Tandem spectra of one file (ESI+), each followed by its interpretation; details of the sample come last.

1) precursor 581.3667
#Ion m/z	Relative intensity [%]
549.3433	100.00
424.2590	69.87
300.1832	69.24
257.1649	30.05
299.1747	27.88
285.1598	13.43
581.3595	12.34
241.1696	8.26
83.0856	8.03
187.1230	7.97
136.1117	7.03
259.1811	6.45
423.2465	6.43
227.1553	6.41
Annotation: Low-mass fragments fit 136.1117 C9H14N+, 83.0856 C6H11+. It comes off at 233 s.

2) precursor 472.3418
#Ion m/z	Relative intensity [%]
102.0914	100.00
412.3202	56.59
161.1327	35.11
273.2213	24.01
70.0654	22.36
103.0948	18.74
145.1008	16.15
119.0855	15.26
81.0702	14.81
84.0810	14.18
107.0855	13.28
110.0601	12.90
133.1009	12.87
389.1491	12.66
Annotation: Ion formula probably C29H46NO4+. It comes off at 235 s.
Peak formulas, by exact mass: 70.0654: C4H8N+; 81.0702: C6H9+; 84.0810: C5H10N+; 102.0914: C5H12NO+; 107.0855: C8H11+; 110.0601: C6H8NO+; 119.0855: C9H11+; 133.1009: C10H13+; 145.1008: C11H13+; 161.1327: C12H17+; 273.2213: C19H29O+; 412.3202: C27H42NO2+ loss of C2H4O2

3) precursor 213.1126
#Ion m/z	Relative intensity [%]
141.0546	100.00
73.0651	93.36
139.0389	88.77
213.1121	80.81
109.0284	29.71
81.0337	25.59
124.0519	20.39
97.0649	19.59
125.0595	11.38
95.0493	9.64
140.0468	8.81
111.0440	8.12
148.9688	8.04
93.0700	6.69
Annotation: Ion C11H17O4+, likely [M+H]+ of C11H16O4; structure open. It comes off at 245 s.
Peak formulas, by exact mass: 73.0651: C4H9O+; 81.0337: C5H5O+; 93.0700: C7H9+; 95.0493: C6H7O+; 97.0649: C6H9O+; 109.0284: C6H5O2+; 111.0440: C6H7O2+; 124.0519: C7H8O2+•; 125.0595: C7H9O2+ loss of C4H8O2; 139.0389: C7H7O3+ loss of C4H10O; 141.0546: C7H9O3+ loss of C4H8O; 213.1121: precursor

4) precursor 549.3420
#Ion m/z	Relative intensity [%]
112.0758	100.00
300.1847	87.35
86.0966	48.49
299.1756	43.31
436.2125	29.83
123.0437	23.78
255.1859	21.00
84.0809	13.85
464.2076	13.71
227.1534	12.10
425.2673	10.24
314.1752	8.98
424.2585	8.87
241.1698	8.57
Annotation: Low-mass fragments fit 123.0437 C7H7O2+, 112.0758 C6H10NO+, 86.0966 C5H12N+, 84.0809 C5H10N+. Possible markers: 86.0966 (leucine or isoleucine immonium). It comes off at 248 s.

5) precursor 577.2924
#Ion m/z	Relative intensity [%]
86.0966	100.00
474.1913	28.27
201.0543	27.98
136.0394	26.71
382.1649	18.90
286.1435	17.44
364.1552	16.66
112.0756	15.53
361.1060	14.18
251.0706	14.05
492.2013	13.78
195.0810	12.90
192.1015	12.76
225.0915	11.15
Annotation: Ion C33H41N2O7+, likely [M+H]+ of C33H40N2O7; structure open. It comes off at 249 s.
Peak formulas, by exact mass: 86.0966: C5H12N+; 112.0756: C6H10NO+; 136.0394: C7H6NO2+; 192.1015: C11H14NO2+; 195.0810: C14H11O+; 201.0543: C12H9O3+; 225.0915: C15H13O2+; 251.0706: C16H11O3+; 286.1435: C17H20NO3+; 361.1060: C22H17O5+; 364.1552: C22H22NO4+; 382.1649: C22H24NO5+; 474.1913: C28H28NO6+; 492.2013: C28H30NO7+ loss of C5H11N

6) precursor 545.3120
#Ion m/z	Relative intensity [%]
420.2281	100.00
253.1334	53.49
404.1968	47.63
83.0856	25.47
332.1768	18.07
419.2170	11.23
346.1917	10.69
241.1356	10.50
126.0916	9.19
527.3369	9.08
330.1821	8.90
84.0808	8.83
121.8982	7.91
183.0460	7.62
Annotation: Low-mass fragments fit 126.0916 C7H12NO+, 84.0808 C5H10N+, 83.0856 C6H11+. It comes off at 252 s.

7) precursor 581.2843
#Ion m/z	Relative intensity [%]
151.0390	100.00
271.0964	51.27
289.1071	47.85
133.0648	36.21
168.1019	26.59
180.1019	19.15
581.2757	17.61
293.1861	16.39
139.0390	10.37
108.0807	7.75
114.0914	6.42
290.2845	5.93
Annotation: Low-mass fragments fit 139.0390 C7H7O3+, 114.0914 C6H12NO+, 108.0807 C7H10N+. It comes off at 252 s.

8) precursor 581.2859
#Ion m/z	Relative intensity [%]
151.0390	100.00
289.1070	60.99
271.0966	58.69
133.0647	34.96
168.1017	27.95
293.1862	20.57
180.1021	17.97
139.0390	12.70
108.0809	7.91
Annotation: Low-mass fragments fit 139.0390 C7H7O3+, 108.0809 C7H10N+. Formula candidates: C32H41N2O8+ (96% of fragment height). It comes off at 254 s.

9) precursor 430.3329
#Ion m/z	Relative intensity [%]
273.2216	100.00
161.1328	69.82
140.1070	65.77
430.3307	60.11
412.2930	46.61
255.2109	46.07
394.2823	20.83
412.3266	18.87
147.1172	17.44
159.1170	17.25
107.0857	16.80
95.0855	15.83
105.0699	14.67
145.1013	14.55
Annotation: Ion C27H44NO3+, likely [M+H]+ of C27H43NO3; structure open. Likely class: Steroids and steroid derivatives. It comes off at 259 s.
Structure candidates for C27H43NO3 [M+H]+, most likely first: CC1CNC2(OC3CC4C5CCC6CC(O)CCC6(C)C5CCC4(C)C3C2C)C(=O)C1 (in silico): 10%; CC1CNC2C(C)C3CCC4C5CCC6CC(O)CCC6(C)C5CC4(C)C3OC23OC13: 3%; not listed: 87%
Peak formulas, by exact mass: 95.0855: C7H11+; 105.0699: C8H9+; 107.0857: C8H11+; 140.1070: C8H14NO+; 145.1013: C11H13+; 147.1172: C11H15+; 159.1170: C12H15+; 161.1328: C12H17+; 255.2109: C19H27+; 273.2216: C19H29O+; 430.3307: precursor

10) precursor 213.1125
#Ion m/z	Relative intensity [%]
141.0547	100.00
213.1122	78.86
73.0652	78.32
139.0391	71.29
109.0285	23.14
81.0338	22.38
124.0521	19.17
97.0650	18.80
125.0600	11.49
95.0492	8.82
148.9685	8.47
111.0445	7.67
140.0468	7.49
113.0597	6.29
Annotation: Ion C11H17O4+, likely [M+H]+ of C11H16O4; structure open. It comes off at 260 s.
Peak formulas, by exact mass: 73.0652: C4H9O+; 81.0338: C5H5O+; 95.0492: C6H7O+; 97.0650: C6H9O+; 109.0285: C6H5O2+; 111.0445: C6H7O2+; 113.0597: C6H9O2+; 124.0521: C7H8O2+•; 125.0600: C7H9O2+ loss of C4H8O2; 139.0391: C7H7O3+ loss of C4H10O; 141.0547: C7H9O3+ loss of C4H8O; 213.1122: precursor

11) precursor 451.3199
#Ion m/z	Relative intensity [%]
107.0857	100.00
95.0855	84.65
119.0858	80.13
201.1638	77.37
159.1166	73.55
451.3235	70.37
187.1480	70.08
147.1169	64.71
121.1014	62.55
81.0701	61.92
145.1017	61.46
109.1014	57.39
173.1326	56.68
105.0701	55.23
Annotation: Low-mass fragments fit 173.1326 C13H17+, 159.1166 C12H15+, 147.1169 C11H15+, 145.1017 C11H13+, 119.0858 C9H11+, 109.1014 C8H13+, 107.0857 C8H11+, 105.0701 C8H9+, 95.0855 C7H11+, 81.0701 C6H9+. It comes off at 265 s.

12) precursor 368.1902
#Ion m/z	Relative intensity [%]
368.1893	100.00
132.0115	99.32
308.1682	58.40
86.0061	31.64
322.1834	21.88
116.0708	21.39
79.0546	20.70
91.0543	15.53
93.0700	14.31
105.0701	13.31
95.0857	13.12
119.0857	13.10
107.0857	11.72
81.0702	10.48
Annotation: Ion C19H30NO4S+, likely [M+H]+ of C19H29NO4S; structure open. It comes off at 266 s.
Peak formulas, by exact mass: 79.0546: C6H7+; 81.0702: C6H9+; 86.0061: C3H4NS+; 91.0543: C7H7+; 93.0700: C7H9+; 95.0857: C7H11+; 105.0701: C8H9+; 107.0857: C8H11+; 116.0708: C5H10NO2+; 119.0857: C9H11+; 132.0115: C4H6NO2S+; 308.1682: C17H26NO2S+ loss of C2H4O2; 322.1834: C18H28NO2S+ loss of CH2O2; 368.1893: precursor

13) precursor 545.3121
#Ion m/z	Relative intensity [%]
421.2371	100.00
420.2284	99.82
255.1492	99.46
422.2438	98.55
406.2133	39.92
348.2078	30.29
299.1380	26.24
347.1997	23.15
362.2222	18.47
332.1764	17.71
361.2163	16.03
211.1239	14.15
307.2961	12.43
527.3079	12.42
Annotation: Ion formula probably C32H41N4O4+. Likely class: Tetrapyrroles and derivatives. It comes off at 270 s.
Peak formulas, by exact mass: 211.1239: C14H15N2+; 255.1492: C16H19N2O+; 332.1764: C21H22N3O+; 347.1997: C24H27O2+; 348.2078: C22H26N3O+; 361.2163: C25H29O2+; 362.2222: C23H28N3O+; 406.2133: C24H28N3O3+; 420.2284: C25H30N3O3+; 421.2371: C27H33O4+; 422.2438: C25H32N3O3+

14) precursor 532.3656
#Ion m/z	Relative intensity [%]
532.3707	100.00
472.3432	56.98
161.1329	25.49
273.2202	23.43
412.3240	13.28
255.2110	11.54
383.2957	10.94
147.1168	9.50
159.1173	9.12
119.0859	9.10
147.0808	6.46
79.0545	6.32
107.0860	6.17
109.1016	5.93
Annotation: Mass differences fit C2H4O2 to 472.3432. Low-mass fragments fit 161.1329 C12H17+, 159.1173 C12H15+, 147.1168 C11H15+, 119.0859 C9H11+, 109.1016 C8H13+, 107.0860 C8H11+, 79.0545 C6H7+. It comes off at 273 s.

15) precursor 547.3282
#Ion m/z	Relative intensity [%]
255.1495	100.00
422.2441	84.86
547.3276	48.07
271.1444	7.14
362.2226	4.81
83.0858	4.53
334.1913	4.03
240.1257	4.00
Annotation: Ion C32H43N4O4+, likely [M+H]+ of C32H42N4O4; structure open. Likely class: Tetrapyrroles and derivatives. It comes off at 278 s.
Peak formulas, by exact mass: 83.0858: C6H11+; 255.1495: C16H19N2O+; 271.1444: C16H19N2O2+; 334.1913: C21H24N3O+; 362.2226: C23H28N3O+; 422.2441: C25H32N3O3+; 547.3276: precursor

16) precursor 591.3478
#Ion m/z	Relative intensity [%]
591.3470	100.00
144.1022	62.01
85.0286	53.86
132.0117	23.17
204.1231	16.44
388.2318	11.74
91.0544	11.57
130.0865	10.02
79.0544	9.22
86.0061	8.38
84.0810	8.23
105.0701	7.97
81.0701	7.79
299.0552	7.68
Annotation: Low-mass fragments fit 144.1022 C7H14NO2+, 130.0865 C6H12NO2+, 105.0701 C8H9+, 91.0544 C7H7+, 85.0286 C4H5O2+, 84.0810 C5H10N+, 81.0701 C6H9+, 79.0544 C6H7+. Possible markers: 91.0544 (benzyl or tropylium). Formula candidates: C32H51N2O6S+ (96% of fragment height). It comes off at 279 s.

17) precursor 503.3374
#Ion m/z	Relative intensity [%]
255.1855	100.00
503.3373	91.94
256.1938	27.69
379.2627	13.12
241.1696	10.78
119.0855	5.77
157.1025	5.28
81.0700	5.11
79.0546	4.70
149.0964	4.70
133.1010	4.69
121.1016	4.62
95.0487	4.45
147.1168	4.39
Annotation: Low-mass fragments fit 119.0855 C9H11+, 81.0700 C6H9+. It comes off at 282 s.

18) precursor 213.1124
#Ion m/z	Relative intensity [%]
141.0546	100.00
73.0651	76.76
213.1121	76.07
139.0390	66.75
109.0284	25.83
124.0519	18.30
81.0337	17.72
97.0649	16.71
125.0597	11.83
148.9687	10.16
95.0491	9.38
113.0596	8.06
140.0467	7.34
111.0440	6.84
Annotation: Ion C11H17O4+, likely [M+H]+ of C11H16O4; structure open. It comes off at 291 s.
Peak formulas, by exact mass: 73.0651: C4H9O+; 81.0337: C5H5O+; 95.0491: C6H7O+; 97.0649: C6H9O+; 109.0284: C6H5O2+; 111.0440: C6H7O2+; 113.0596: C6H9O2+; 124.0519: C7H8O2+•; 125.0597: C7H9O2+ loss of C4H8O2; 139.0390: C7H7O3+ loss of C4H10O; 141.0546: C7H9O3+ loss of C4H8O; 213.1121: precursor

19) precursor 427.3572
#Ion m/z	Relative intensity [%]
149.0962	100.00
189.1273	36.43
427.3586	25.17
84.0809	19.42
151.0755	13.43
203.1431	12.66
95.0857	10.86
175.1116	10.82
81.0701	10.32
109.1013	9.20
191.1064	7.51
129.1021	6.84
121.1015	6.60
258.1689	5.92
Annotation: Low-mass fragments fit 151.0755 C9H11O2+, 149.0962 C10H13O+, 129.1021 C6H13N2O+, 109.1013 C8H13+, 95.0857 C7H11+, 84.0809 C5H10N+, 81.0701 C6H9+. Possible markers: 84.0809 (lysine or pipecolate immonium). It comes off at 303 s.

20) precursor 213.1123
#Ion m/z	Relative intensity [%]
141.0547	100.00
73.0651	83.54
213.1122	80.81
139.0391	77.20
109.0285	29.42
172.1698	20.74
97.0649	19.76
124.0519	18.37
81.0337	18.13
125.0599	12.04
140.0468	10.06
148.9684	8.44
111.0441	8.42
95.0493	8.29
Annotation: Ion C11H17O4+, likely [M+H]+ of C11H16O4; structure open. It comes off at 309 s.
Peak formulas, by exact mass: 73.0651: C4H9O+; 81.0337: C5H5O+; 95.0493: C6H7O+; 97.0649: C6H9O+; 109.0285: C6H5O2+; 111.0441: C6H7O2+; 124.0519: C7H8O2+•; 125.0599: C7H9O2+ loss of C4H8O2; 139.0391: C7H7O3+ loss of C4H10O; 140.0468: C7H8O3+•; 141.0547: C7H9O3+ loss of C4H8O; 213.1122: precursor

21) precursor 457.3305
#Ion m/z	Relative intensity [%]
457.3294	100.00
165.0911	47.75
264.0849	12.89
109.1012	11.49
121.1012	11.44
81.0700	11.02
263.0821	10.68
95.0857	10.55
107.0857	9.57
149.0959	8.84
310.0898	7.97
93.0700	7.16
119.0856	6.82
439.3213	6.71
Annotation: Composition C29H45O4+; not identified further. Likely class: Prenol lipids. This scan alone may not settle the call. It comes off at 315 s.
Structure candidates for C29H44O4 [M+H]+, most likely first: CC(=CCCC(C)=CCCC1(C)CCc2c(C)c(O)c(C)c(C)c2O1)CCC=C(CO)CO: 12%; CC(=CCCC1(C)CCc2c(C)c(O)c(C)c(C)c2O1)CCC=C(C)CCCC(C)C(=O)O (in silico): 4%; not listed: 84%
Peak formulas, by exact mass: 81.0700: C6H9+; 93.0700: C7H9+; 95.0857: C7H11+; 107.0857: C8H11+; 109.1012: C8H13+; 119.0856: C9H11+; 149.0959: C10H13O+; 165.0911: C10H13O2+; 439.3213: C29H43O3+ loss of H2O; 457.3294: precursor

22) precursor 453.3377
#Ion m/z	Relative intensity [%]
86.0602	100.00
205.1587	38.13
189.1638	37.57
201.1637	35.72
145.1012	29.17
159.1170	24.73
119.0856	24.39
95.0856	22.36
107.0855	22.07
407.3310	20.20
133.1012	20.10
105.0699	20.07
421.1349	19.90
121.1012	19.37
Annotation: Composition C30H45O3+; not identified further. Likely class: Prenol lipids. It comes off at 323 s.
Structure candidates, most likely first: euscaphic acid, CC1CCC2(C(=O)O)CCC3(C)C(=CCC4C5(C)CC(O)C(O)C(C)(C)C5CCC43C)C2C1(C)O as [M+H-2H2O]+: 30%; C=C(C)C1CCC2(C(=O)O)CCC3(C)C(CCC4C5(C)CCC(=O)C(C)(C)C5C(O)CC43C)C12 as [M+H-H2O]+: 4%; arjunic acid, CC1(C)CCC2(C(=O)O)CCC3(C)C(=CCC4C5(C)CC(O)C(O)C(C)(C)C5CCC43C)C2C1O as [M+H-2H2O]+: 4%; bayogenin, CC1(C)CCC2(C(=O)O)CCC3(C)C(=CCC4C5(C)CC(O)C(O)C(C)(CO)C5CCC43C)C2C1 as [M+H-2H2O]+: 4%; not listed: 58%
Peak formulas, by exact mass: 95.0856: C7H11+; 105.0699: C8H9+; 107.0855: C8H11+; 119.0856: C9H11+; 133.1012: C10H13+; 145.1012: C11H13+; 159.1170: C12H15+; 189.1638: C14H21+; 201.1637: C15H21+; 205.1587: C14H21O+; 407.3310: C29H43O+ loss of CH2O2

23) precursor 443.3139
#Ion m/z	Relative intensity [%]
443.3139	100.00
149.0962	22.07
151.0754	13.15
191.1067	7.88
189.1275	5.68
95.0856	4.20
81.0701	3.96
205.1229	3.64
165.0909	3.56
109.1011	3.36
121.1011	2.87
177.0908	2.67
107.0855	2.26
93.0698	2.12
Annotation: Tentatively CC(=CCCC1(C)CCc2c(C)c(O)cc(C)c2O1)CCC=C(C)CCCC(C)C(=O)O or a related isomer (C28H42O4, [M+H]+). Likely class: Prenol lipids. It comes off at 329 s.
Structure candidates for C28H42O4 [M+H]+, most likely first: CC(=CCCC(C)=CCCC1(C)CCc2cc(O)c(C)c(C)c2O1)CCC=C(CO)CO: 8%; CC(=CCCC1(C)CCc2c(C)c(O)cc(C)c2O1)CCC=C(C)CCCC(C)C(=O)O: 5%; CC(=CCCC1(C)CCc2cc(O)c(C)c(C)c2O1)CCC=C(C)CCCC(C)C(=O)O (in silico): 3%; not listed: 84%
Peak formulas, by exact mass: 81.0701: C6H9+; 93.0698: C7H9+; 95.0856: C7H11+; 107.0855: C8H11+; 109.1011: C8H13+; 149.0962: C10H13O+; 151.0754: C9H11O2+; 165.0909: C10H13O2+; 177.0908: C11H13O2+; 189.1275: C13H17O+; 191.1067: C12H15O2+; 205.1229: C13H17O2+; 443.3139: precursor

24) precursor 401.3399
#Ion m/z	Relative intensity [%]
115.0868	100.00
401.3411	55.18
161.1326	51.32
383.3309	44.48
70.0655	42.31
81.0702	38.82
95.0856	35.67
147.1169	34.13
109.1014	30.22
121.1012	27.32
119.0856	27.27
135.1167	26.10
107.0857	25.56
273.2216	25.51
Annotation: Low-mass fragments fit 161.1326 C12H17+, 147.1169 C11H15+, 119.0856 C9H11+, 115.0868 C5H11N2O+, 109.1014 C8H13+, 107.0857 C8H11+, 95.0856 C7H11+, 81.0702 C6H9+, 70.0655 C4H8N+. Possible markers: 70.0655 (proline immonium). It comes off at 330 s.

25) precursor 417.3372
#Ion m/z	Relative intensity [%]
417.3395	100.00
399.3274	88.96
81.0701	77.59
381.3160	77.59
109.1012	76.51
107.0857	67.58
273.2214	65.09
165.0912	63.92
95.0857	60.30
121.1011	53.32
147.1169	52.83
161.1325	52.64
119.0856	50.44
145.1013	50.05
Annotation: Mass differences fit H2O to 399.3274, 2 H2O to 381.3160. Low-mass fragments fit 165.0912 C10H13O2+, 161.1325 C12H17+, 147.1169 C11H15+, 145.1013 C11H13+, 119.0856 C9H11+, 109.1012 C8H13+, 107.0857 C8H11+, 95.0857 C7H11+, 81.0701 C6H9+. It comes off at 331 s.

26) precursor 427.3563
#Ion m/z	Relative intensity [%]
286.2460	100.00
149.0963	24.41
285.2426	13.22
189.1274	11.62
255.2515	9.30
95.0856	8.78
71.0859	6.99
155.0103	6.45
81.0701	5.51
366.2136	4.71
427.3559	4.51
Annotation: Ion formula probably C29H47O2+. This scan alone may not settle the call. Some main peaks are unassigned, so the spectrum may be mixed. It comes off at 336 s.

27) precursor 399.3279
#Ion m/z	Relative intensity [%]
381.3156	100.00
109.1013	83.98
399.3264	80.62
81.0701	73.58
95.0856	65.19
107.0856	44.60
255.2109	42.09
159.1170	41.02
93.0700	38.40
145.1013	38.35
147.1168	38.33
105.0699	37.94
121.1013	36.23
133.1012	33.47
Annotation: Composition C27H43O2+; not identified further. Likely class: Steroids and steroid derivatives. This scan alone may not settle the call. It comes off at 340 s.
Peak formulas, by exact mass: 81.0701: C6H9+; 93.0700: C7H9+; 95.0856: C7H11+; 105.0699: C8H9+; 107.0856: C8H11+; 109.1013: C8H13+; 133.1012: C10H13+; 145.1013: C11H13+; 147.1168: C11H15+; 159.1170: C12H15+; 255.2109: C19H27+; 381.3156: C27H41O+ loss of H2O; 399.3264: precursor

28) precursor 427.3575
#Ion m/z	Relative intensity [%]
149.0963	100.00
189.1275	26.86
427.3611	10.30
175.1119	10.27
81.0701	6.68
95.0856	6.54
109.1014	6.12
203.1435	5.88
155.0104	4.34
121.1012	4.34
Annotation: Ion C29H47O2+, likely [M+H]+ of C29H46O2; structure open. Likely class: Prenol lipids. It comes off at 342 s.
Structure candidates for C29H46O2 [M+H]+, most likely first: CC(C)=CCCC(C)=CCCC(C)CCCC1(C)CCc2c(C)c(O)c(C)c(C)c2O1: 14%; CC(=CCCC1(C)CCc2c(C)cc(C)c(C)c2O1)CCC=C(C)CCCC(C)CO (in silico): 9%; not listed: 77%
Peak formulas, by exact mass: 81.0701: C6H9+; 95.0856: C7H11+; 109.1014: C8H13+; 149.0963: C10H13O+; 175.1119: C12H15O+; 189.1275: C13H17O+; 203.1435: C14H19O+; 427.3611: precursor

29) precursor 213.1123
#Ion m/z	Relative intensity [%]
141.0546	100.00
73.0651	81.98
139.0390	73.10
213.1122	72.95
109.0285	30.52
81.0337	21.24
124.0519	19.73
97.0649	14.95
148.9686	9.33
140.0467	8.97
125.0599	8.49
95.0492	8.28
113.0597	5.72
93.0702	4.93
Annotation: Ion C11H17O4+, likely [M+H]+ of C11H16O4; structure open. It comes off at 343 s.
Peak formulas, by exact mass: 73.0651: C4H9O+; 81.0337: C5H5O+; 93.0702: C7H9+; 95.0492: C6H7O+; 97.0649: C6H9O+; 109.0285: C6H5O2+; 113.0597: C6H9O2+; 124.0519: C7H8O2+•; 125.0599: C7H9O2+ loss of C4H8O2; 139.0390: C7H7O3+ loss of C4H10O; 141.0546: C7H9O3+ loss of C4H8O; 213.1122: precursor

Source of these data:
Organisms in the study include: Homo sapiens, Solanum lycopersicum
Instrument: Q Exactive
Study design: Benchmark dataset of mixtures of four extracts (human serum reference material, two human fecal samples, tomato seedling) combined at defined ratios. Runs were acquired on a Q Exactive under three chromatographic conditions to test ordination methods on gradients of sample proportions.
Sample: extract: 70/30 methanol/water, SPE; method: C18-polar chromatography, positive mode, Q Exactive; material: mixture of extracts; group: mixture percent fecal 1_fecal 2_tomato_serum: 50_50_0_0
Project: Gradient benchmark dataset for ordination methods (q-Orbitrap data only)
